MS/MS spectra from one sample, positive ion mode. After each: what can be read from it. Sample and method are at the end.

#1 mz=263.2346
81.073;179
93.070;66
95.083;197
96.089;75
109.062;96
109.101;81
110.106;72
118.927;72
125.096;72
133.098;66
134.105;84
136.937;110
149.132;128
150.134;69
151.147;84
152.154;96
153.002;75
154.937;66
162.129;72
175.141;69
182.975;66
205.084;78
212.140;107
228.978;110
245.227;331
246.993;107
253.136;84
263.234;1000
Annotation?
Ion formula probably C18H31O+. RT 473 s.

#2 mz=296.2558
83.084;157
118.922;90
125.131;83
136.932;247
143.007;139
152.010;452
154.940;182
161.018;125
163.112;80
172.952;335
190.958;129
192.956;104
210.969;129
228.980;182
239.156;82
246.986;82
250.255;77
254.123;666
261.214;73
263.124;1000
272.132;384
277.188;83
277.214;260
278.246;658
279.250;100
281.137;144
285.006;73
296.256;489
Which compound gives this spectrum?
The ion is C18H34NO2+. This scan alone may not settle the call. Some main peaks are unassigned, so the spectrum may be mixed. RT 491 s.

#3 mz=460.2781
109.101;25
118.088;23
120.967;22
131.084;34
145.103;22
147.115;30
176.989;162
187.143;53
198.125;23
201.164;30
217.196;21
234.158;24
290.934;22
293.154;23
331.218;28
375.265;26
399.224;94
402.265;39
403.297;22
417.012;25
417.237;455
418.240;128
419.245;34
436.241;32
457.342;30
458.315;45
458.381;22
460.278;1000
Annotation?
Probably LPE O-16:1, C21H44NO6P, as [M+Na]+. RT 476 s.
Peak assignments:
m/z 460.278 C21H44NNaO6P+ precursor
m/z 417.237 C19H39NaO6P+
m/z 399.224 C19H37NaO5P+
m/z 201.164 C15H21+
m/z 131.084 C10H11+
m/z 120.967 C2H2O4P+
m/z 109.101 C8H13+

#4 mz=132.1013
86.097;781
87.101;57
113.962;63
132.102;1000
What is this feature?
[M+H]+ of C6H13NO2; a weak lead is Leucine, CC(C)CC(N)C(=O)O or something close to it. Likely class: Carboxylic acids and derivatives. RT 475 s.
Peak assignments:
m/z 132.102 C6H14NO2+ precursor
m/z 86.097 C5H12N+
Ranked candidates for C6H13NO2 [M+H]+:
Leucine, CC(C)CC(N)C(=O)O 0.61
Isoleucine, CCC(C)C(N)C(=O)O 0.07
none of these 0.32

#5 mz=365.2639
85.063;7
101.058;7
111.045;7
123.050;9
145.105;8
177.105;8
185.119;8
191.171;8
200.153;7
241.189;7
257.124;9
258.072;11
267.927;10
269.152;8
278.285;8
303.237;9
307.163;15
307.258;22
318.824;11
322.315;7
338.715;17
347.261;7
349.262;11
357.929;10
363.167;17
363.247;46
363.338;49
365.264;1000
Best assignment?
Ion formula probably C20H38NaO4+. This ion alone may not settle the call. RT 490 s.

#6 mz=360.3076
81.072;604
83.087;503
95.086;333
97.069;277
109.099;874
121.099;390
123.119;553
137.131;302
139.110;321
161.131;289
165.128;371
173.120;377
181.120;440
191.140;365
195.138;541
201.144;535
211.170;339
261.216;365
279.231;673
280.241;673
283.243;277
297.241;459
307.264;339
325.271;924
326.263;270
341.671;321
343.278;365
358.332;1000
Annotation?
Ion formula probably C20H42NO4+. This scan alone may not settle the call. RT 492 s.

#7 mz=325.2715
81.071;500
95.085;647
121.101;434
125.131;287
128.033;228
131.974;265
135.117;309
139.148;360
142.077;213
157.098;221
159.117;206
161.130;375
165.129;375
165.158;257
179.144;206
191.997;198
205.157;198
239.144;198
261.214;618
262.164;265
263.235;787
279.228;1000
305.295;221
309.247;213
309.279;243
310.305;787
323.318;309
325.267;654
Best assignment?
Ion formula probably C20H37O3+. RT 491 s.

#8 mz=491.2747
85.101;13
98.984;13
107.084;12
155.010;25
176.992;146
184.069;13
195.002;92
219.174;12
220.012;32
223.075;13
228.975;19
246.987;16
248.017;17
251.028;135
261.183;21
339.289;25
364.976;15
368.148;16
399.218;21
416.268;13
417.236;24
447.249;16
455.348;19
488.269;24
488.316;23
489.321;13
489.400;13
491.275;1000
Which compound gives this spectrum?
A weak lead: LPG O-16:1, C22H45O8P, [M+Na]+. RT 484 s.
Peak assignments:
m/z 491.275 C22H45NaO8P+ precursor
m/z 339.289 C21H39O3+
m/z 261.183 C17H25O2+
m/z 251.028 C6H13NaO7P+
m/z 219.174 C15H23O+
m/z 195.002 C3H9NaO6P+
m/z 176.992 C3H7NaO5P+
m/z 107.084 C8H11+
m/z 85.101 C6H13+

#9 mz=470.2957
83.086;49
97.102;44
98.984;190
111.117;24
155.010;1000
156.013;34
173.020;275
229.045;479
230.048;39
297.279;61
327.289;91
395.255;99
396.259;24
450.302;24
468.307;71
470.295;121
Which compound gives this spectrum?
A weak lead: LPG O-16:1, C22H45O8P, [M+H]+. What was isolated is the M+1 isotope of that ion. RT 483 s.

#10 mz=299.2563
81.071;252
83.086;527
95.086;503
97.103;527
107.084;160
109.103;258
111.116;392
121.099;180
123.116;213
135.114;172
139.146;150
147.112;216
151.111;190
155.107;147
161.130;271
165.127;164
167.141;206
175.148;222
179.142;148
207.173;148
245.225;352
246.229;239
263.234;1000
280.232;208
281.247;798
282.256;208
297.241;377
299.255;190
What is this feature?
The ion is C18H35O3+. RT 479 s.
Peak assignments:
m/z 299.255 C18H35O3+ precursor
m/z 281.247 C18H33O2+
m/z 263.234 C18H31O+
m/z 245.225 C18H29+
m/z 167.141 C11H19O+
m/z 161.130 C12H17+
m/z 155.107 C9H15O2+
m/z 151.111 C10H15O+
m/z 123.116 C9H15+
m/z 121.099 C9H13+
m/z 111.116 C8H15+
m/z 107.084 C8H11+
m/z 95.086 C7H11+
m/z 83.086 C6H11+
m/z 81.071 C6H9+

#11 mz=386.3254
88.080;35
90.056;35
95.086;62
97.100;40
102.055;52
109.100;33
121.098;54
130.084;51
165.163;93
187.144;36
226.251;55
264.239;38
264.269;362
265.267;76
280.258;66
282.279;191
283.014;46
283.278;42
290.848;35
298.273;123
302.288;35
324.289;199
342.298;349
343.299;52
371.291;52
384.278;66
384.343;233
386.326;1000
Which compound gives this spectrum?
Ion formula probably C22H44NO4+. RT 485 s.
Peak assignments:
m/z 386.326 C22H44NO4+ precursor
m/z 342.298 C20H40NO3+
m/z 324.289 C20H38NO2+
m/z 298.273 C18H36NO2+
m/z 282.279 C18H36NO+
m/z 264.269 C18H34N+
m/z 226.251 C15H32N+
m/z 165.163 C12H21+
m/z 109.100 C8H13+
m/z 102.055 C4H8NO2+
m/z 97.100 C7H13+
m/z 95.086 C7H11+
m/z 90.056 C3H8NO2+

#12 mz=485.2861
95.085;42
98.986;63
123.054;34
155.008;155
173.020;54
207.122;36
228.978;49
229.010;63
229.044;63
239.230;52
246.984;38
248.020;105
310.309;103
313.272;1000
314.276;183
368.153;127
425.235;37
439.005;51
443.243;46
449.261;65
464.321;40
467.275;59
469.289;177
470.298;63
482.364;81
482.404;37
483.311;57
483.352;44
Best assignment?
Probably LPG 16:0, C22H45O9P, as [M+H]+. RT 491 s.
Peak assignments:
m/z 467.275 C22H44O8P+
m/z 449.261 C22H42O7P+
m/z 313.272 C19H37O3+
m/z 229.044 C6H14O7P+
m/z 173.020 C3H10O6P+
m/z 155.008 C3H8O5P+
m/z 95.085 C7H11+

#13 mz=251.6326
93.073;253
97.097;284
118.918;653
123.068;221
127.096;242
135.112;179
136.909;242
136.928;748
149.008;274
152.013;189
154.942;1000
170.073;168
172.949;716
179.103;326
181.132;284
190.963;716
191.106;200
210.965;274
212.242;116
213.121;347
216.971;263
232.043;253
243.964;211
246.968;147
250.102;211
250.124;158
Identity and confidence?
Reads as inorganic or metal-containing ion. This scan alone may not settle the call. RT 482 s.

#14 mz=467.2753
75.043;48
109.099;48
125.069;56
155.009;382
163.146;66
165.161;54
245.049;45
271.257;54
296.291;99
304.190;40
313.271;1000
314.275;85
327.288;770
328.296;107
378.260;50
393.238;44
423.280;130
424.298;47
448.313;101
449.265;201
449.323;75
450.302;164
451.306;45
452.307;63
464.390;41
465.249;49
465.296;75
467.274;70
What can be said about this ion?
A weak lead: LPG 16:0, C22H45O9P, [M+H-H2O]+. RT 478 s.
Peak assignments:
m/z 467.274 C22H44O8P+ precursor
m/z 449.265 C22H42O7P+
m/z 393.238 C19H38O6P+
m/z 327.288 C20H39O3+
m/z 313.271 C19H37O3+
m/z 163.146 C12H19+
m/z 155.009 C3H8O5P+
m/z 75.043 C3H7O2+

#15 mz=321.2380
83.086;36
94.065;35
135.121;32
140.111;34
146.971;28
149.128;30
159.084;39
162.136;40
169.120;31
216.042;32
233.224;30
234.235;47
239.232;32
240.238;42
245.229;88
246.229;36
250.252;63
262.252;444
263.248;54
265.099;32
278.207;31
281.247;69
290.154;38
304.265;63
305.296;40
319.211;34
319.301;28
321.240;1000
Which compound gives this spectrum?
The ion is C18H34NaO3+. This ion alone may not settle the call. RT 476 s.

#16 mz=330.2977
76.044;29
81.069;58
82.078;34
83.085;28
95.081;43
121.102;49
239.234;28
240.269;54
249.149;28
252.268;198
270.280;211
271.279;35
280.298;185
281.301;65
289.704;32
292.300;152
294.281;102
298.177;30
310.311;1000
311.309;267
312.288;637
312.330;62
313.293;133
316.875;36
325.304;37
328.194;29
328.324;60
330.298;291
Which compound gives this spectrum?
The ion is C19H40NO3+. RT 479 s.

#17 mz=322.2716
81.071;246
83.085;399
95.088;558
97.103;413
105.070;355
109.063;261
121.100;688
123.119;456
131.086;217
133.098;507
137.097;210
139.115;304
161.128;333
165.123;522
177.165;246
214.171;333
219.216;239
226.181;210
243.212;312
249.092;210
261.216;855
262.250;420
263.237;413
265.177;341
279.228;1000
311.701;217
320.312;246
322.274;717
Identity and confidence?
Ion formula probably C20H36NO2+. RT 482 s.

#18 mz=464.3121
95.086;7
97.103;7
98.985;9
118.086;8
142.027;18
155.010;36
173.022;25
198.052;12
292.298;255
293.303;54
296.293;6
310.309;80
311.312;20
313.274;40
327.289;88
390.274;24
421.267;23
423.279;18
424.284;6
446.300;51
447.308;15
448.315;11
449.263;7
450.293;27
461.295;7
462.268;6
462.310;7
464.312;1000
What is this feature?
A weak lead: LPE O-18:2, C23H46NO6P, [M+H]+. RT 481 s.
Peak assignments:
m/z 450.293 C22H45NO6P+
m/z 446.300 C23H45NO5P+
m/z 421.267 C21H42O6P+
m/z 390.274 C20H41NO4P+
m/z 327.289 C20H39O3+
m/z 310.309 C20H40NO+
m/z 292.298 C20H38N+
m/z 155.010 C3H8O5P+

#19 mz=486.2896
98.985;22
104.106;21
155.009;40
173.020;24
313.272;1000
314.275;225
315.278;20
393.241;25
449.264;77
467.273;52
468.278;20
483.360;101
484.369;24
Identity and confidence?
A weak lead: LPG 16:0, C22H45O9P, [M+H]+. What was isolated is the M+1 isotope of that ion. RT 475 s.

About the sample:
Organism: Mus musculus
Acquired on: maXis
Preparation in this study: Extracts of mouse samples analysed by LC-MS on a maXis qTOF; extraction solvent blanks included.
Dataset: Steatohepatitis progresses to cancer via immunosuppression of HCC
